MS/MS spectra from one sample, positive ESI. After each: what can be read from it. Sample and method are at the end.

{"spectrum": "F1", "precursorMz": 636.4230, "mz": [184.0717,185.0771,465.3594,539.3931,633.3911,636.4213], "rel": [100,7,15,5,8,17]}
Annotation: Ion formula probably C32H63NO9P+. Retention time: 473 s.
Peak formulas, by exact mass: 184.0717: C9H12O4+•; 636.4213: precursor

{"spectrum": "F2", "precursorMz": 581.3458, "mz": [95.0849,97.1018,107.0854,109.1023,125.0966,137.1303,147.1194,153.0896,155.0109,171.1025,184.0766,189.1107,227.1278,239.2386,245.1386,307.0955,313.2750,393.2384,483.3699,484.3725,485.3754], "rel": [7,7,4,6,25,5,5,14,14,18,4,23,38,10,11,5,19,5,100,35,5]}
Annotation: The ion is C28H54O10P+. Retention time: 487 s.

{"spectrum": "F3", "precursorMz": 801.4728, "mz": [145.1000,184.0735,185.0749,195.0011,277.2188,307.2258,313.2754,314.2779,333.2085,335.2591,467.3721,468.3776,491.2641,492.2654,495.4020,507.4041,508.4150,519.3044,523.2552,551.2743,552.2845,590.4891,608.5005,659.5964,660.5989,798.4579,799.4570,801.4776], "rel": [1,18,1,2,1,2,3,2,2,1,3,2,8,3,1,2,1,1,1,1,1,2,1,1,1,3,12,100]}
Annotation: Low-mass fragments fit 145.1000 C11H13+. Retention time: 490 s.

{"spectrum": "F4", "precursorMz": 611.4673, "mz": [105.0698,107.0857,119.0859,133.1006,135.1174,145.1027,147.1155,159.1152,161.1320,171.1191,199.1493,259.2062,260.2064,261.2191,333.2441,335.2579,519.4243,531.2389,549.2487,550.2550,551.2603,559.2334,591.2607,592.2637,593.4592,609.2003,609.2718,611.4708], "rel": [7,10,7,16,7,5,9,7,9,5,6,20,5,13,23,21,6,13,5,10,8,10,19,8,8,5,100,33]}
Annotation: The ion is C39H63O5+. A better scan would help confirm this. Retention time: 507 s.

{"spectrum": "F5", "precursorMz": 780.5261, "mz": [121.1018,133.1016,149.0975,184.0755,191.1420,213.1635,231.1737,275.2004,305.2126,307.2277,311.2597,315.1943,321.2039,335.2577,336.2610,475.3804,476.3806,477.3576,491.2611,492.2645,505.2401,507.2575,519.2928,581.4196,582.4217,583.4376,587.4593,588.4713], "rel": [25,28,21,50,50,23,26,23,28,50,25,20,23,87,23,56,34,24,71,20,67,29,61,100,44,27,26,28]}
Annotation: Low-mass fragments fit 133.1016 C10H13+, 121.1018 C9H13+. Retention time: 530 s.

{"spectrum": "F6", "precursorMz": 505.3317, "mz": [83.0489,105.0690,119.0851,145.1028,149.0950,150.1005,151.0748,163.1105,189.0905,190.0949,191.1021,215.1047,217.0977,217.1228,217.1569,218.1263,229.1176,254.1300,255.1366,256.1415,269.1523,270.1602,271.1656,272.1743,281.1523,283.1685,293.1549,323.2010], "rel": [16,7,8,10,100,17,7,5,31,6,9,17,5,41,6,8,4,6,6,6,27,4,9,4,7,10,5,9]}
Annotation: Low-mass fragments fit 119.0851 C9H11+, 105.0690 C8H9+. Retention time: 533 s.

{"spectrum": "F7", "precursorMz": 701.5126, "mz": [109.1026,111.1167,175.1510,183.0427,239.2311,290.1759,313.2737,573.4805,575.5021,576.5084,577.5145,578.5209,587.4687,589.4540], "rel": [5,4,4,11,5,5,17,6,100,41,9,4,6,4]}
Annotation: Tentatively CCCCCC=CCC=CCCCCCCCC(=O)OCC(COP(=O)(O)OCC)OC(=O)CCCCCCCCCCCCCCC or a related isomer (C39H73O8P, [M+H]+). Retention time: 555 s.
Chance of each structure for C39H73O8P [M+H]+: 1-palmitoyl-2-linoleoyl-glycero-3-phosphoethanol, CCCCCC=CCC=CCCCCCCCC(=O)OC(COC(=O)CCCCCCCCCCCCCCC)COP(=O)(O)OCC (0.30); CCCCCC=CCC=CCCCCCCCC(=O)OCC(COP(=O)(O)OCC)OC(=O)CCCCCCCCCCCCCCC (0.14); something else (0.56)
Peak formulas, by exact mass: 111.1167: C8H15+; 183.0427: C12H7O2+; 313.2737: C19H37O3+; 575.5021: C37H67O4+; 587.4687: C37H63O5+

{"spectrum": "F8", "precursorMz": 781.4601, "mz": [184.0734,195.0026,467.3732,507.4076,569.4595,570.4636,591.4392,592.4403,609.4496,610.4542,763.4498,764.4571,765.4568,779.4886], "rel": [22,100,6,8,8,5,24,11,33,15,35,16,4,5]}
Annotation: Ion formula probably C40H71NaO11P+. Retention time: 573 s.
Peak formulas, by exact mass: 184.0734: C9H12O4+•; 195.0026: C3H9NaO6P+; 467.3732: C28H51O5+; 763.4498: C40H69NaO10P+; 764.4571: C40H70NaO10P+•

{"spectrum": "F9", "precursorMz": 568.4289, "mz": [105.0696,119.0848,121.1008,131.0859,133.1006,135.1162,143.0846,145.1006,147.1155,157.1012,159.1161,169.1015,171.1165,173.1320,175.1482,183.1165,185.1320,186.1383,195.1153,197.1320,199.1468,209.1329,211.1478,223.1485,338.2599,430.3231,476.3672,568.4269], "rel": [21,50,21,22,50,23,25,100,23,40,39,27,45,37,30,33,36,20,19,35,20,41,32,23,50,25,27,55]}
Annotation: Low-mass fragments fit 173.1320 C13H17+, 171.1165 C13H15+, 169.1015 C13H13+, 159.1161 C12H15+, 157.1012 C12H13+, 145.1006 C11H13+, 143.0846 C11H11+, 135.1162 C10H15+, 133.1006 C10H13+, 131.0859 C10H11+, 121.1008 C9H13+, 119.0848 C9H11+, 105.0696 C8H9+. Retention time: 579 s.

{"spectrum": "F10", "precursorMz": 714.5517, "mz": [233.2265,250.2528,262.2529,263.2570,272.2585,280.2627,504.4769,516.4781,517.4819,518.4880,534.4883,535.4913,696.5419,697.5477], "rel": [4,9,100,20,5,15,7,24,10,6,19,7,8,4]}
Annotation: Tentatively the lipid HexCer 34:2;O3 (C40H75NO9, [M+H]+). Retention time: 598 s.
Peak formulas, by exact mass: 233.2265: C17H29+; 250.2528: C17H32N+; 262.2529: C18H32N+; 272.2585: C16H34NO2+; 280.2627: C18H34NO+; 504.4769: C33H62NO2+; 516.4781: C34H62NO2+; 534.4883: C34H64NO3+; 696.5419: C40H74NO8+

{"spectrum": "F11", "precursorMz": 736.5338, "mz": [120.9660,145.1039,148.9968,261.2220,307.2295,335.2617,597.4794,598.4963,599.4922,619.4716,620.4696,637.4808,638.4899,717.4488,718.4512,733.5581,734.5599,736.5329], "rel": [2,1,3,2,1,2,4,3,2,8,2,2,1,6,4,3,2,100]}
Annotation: The ion is C40H75NNaO9+. This ion alone may not settle the call. Retention time: 600 s.

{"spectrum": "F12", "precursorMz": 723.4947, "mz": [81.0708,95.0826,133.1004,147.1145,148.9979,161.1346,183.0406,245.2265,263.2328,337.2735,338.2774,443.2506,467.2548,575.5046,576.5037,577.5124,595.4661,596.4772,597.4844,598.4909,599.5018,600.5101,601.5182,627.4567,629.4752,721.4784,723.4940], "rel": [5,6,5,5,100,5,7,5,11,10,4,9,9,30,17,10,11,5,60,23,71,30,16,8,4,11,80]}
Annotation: Ion formula probably C39H73NaO8P+. This ion alone may not settle the call. Retention time: 602 s.
Peak formulas, by exact mass: 133.1004: C10H13+; 148.9979: C2H7NaO4P+; 245.2265: C18H29+; 263.2328: C16H32NaO+; 337.2735: C21H37O3+; 443.2506: C21H41NaO6P+; 467.2548: C23H41NaO6P+; 575.5046: C37H67O4+; 598.4909: C37H67NaO4+•; 599.5018: C37H68NaO4+; 601.5182: C37H70NaO4+; 723.4940: precursor

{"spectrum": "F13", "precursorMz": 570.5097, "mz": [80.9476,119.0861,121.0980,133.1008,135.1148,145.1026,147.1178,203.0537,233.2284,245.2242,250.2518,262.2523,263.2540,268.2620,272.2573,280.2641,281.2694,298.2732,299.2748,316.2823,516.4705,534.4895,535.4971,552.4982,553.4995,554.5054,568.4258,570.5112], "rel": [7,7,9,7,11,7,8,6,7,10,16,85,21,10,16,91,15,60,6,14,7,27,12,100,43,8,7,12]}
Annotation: Ion C34H68NO5+, likely [M+H]+ of C34H67NO5; structure open. Retention time: 621 s.
Peak formulas, by exact mass: 119.0861: C9H11+; 133.1008: C10H13+; 250.2518: C17H32N+; 262.2523: C18H32N+; 268.2620: C17H34NO+; 272.2573: C16H34NO2+; 280.2641: C18H34NO+; 298.2732: C18H36NO2+; 316.2823: C18H38NO3+; 534.4895: C34H64NO3+; 552.4982: C34H66NO4+; 570.5112: precursor

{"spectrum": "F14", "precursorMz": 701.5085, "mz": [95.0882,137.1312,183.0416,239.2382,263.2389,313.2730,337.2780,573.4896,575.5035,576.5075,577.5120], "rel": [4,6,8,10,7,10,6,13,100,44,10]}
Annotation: Tentatively 1-palmitoyl-2-linoleoyl-glycero-3-phosphoethanol, CCCCCC=CCC=CCCCCCCCC(=O)OC(COC(=O)CCCCCCCCCCCCCCC)COP(=O)(O)OCC or a related isomer (C39H73O8P, [M+H]+). Retention time: 623 s.
Chance of each structure for C39H73O8P [M+H]+: 1-palmitoyl-2-linoleoyl-glycero-3-phosphoethanol, CCCCCC=CCC=CCCCCCCCC(=O)OC(COC(=O)CCCCCCCCCCCCCCC)COP(=O)(O)OCC (0.56); CCCCCC=CCC=CCCCCCCCC(=O)OCC(COP(=O)(O)OCC)OC(=O)CCCCCCCCCCCCCCC (0.13); CCCCCC=CCC=CCCCCCCCC(=O)OC(COC(=O)C(C)CCCCCCCCCCCCC)COP(=O)(O)OCC (0.03); something else (0.28)
Peak formulas, by exact mass: 137.1312: C10H17+; 183.0416: C5H12O5P+; 313.2730: C19H37O3+; 573.4896: C37H65O4+; 575.5035: C37H67O4+

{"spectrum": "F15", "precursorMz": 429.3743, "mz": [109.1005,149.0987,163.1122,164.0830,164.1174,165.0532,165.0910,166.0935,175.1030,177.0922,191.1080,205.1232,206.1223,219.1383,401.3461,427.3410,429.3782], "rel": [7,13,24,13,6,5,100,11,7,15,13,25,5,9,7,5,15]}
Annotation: The ion is C29H49O2+. Class: Prenol lipids. A better scan would help confirm this. Retention time: 631 s.
Chance of each structure for C29H48O2 [M+H]+: C=C(C)CCCC(C)CCCC(C)CCCC1(C)CCc2c(C)c(O)c(C)c(C)c2O1 (0.30); C=C(C)C(CCC(C)CCCC(C)C)CCC1(C)CCc2c(C)c(O)c(C)c(C)c2O1 (0.03); something else (0.67)
Peak formulas, by exact mass: 109.1005: C8H13+; 163.1122: C11H15O+; 164.0830: C10H12O2+•; 165.0910: C10H13O2+; 219.1383: C14H19O2+

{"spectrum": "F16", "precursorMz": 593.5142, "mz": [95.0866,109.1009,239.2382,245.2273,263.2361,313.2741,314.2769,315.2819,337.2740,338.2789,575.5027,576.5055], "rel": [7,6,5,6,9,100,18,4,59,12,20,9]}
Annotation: Ion formula probably C37H69O5+. Retention time: 634 s.
Peak formulas, by exact mass: 109.1009: C8H13+; 245.2273: C18H29+; 263.2361: C18H31O+; 313.2741: C19H37O3+; 337.2740: C21H37O3+; 575.5027: C37H67O4+

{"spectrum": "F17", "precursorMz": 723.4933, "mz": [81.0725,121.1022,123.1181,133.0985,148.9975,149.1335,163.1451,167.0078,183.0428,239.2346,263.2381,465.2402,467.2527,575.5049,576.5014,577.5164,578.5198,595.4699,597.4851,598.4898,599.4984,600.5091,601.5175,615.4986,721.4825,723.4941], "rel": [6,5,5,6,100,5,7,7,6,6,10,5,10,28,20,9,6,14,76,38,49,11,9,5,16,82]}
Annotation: Tentatively CCCCCC=CCC=CCCCCCCCC(=O)OCC(COP(=O)(O)OCC)OC(=O)CCCCCCCCCCCCCCC or a related isomer (C39H73O8P, [M+Na]+). Retention time: 638 s.
Chance of each structure for C39H73O8P [M+Na]+: 1-palmitoyl-2-linoleoyl-glycero-3-phosphoethanol, CCCCCC=CCC=CCCCCCCCC(=O)OC(COC(=O)CCCCCCCCCCCCCCC)COP(=O)(O)OCC (0.30); CCCCCC=CCC=CCCCCCCCC(=O)OCC(COP(=O)(O)OCC)OC(=O)CCCCCCCCCCCCCCC (0.20); CCCCCC=CCC=CCCCCCCCC(=O)OC(COC(=O)C(C)CCCCCCCCCCCCC)COP(=O)(O)OCC (0.04); something else (0.46)
Peak formulas, by exact mass: 148.9975: C2H7NaO4P+; 167.0078: C2H9NaO5P+; 183.0428: C12H7O2+; 467.2527: C23H41NaO6P+; 575.5049: C37H67O4+; 599.4984: C37H68NaO4+; 601.5175: C37H70NaO4+; 615.4986: C39H67O5+; 723.4941: precursor

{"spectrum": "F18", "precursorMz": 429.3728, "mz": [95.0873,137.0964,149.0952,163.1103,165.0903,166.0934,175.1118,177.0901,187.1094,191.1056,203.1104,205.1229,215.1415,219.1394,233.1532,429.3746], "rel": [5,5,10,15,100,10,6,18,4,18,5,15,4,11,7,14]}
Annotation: Ion formula probably C29H49O2+. Retention time: 639 s.
Chance of each structure: Cc1c(C)c2c(c(C)c1O)C=CC(C)(CCCC(C)CCCC(C)CCCC(C)C)O2 as [M+H]+ (0.30); Tocopherylquinone, CC1=C(C)C(=O)C(CCC(C)(O)CCCC(C)CCCC(C)CCCC(C)C)=C(C)C1=O as [M+H-H2O]+ (0.07); something else (0.63)
Peak formulas, by exact mass: 137.0964: C9H13O+; 149.0952: C10H13O+; 165.0903: C10H13O2+; 175.1118: C12H15O+; 177.0901: C11H13O2+; 191.1056: C12H15O2+; 205.1229: C13H17O2+; 215.1415: C15H19O+; 233.1532: C15H21O2+; 429.3746: precursor

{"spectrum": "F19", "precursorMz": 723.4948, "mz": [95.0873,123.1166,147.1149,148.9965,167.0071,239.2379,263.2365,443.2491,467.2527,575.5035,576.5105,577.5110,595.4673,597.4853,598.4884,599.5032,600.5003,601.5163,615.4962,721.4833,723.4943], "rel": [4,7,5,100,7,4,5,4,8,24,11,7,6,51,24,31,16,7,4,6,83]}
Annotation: Tentatively CCCCCC=CCC=CCCCCCCCC(=O)OCC(COP(=O)(O)OCC)OC(=O)CCCCCCCCCCCCCCC or a related isomer (C39H73O8P, [M+Na]+). Retention time: 639 s.
Chance of each structure for C39H73O8P [M+Na]+: 1-palmitoyl-2-linoleoyl-glycero-3-phosphoethanol, CCCCCC=CCC=CCCCCCCCC(=O)OC(COC(=O)CCCCCCCCCCCCCCC)COP(=O)(O)OCC (0.30); CCCCCC=CCC=CCCCCCCCC(=O)OCC(COP(=O)(O)OCC)OC(=O)CCCCCCCCCCCCCCC (0.20); CCCCCC=CCC=CCCCCCCCC(=O)OC(COC(=O)C(C)CCCCCCCCCCCCC)COP(=O)(O)OCC (0.04); something else (0.46)
Peak formulas, by exact mass: 123.1166: C9H15+; 148.9965: C2H7NaO4P+; 167.0071: C2H9NaO5P+; 263.2365: C18H31O+; 467.2527: C23H41NaO6P+; 575.5035: C37H67O4+; 599.5032: C37H68NaO4+; 601.5163: C37H70NaO4+; 723.4943: precursor

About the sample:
Source given for the study: food metagenome
MS platform: maXis
Preparation in this study: Standard ethanol extraction; C18 reversed-phase UHPLC; Bruker maXis Impact QTOF, positive polarity LC-MS/MS.
Sample: extract: ethanol; method: C18 RP-UHPLC, positive mode, maXis Impact; material: dried parsley
Title: GFOP - Food - Plate20 fruit/veg
